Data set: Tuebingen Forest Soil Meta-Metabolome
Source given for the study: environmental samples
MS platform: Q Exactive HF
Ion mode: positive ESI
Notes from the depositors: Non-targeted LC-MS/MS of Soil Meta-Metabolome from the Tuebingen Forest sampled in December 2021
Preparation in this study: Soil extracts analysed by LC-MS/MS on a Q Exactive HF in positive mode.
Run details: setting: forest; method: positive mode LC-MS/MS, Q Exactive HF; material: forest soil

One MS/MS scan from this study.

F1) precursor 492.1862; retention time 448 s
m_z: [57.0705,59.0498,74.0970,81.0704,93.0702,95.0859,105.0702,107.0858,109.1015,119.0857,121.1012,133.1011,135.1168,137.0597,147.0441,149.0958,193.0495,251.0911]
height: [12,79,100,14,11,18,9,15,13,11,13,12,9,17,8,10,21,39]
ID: Small ions: 119.0857 C9H11+, 109.1015 C8H13+, 107.0858 C8H11+, 105.0702 C8H9+, 95.0859 C7H11+, 93.0702 C7H9+, 81.0704 C6H9+, 74.0970 C4H12N+. Formula: undetermined. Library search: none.
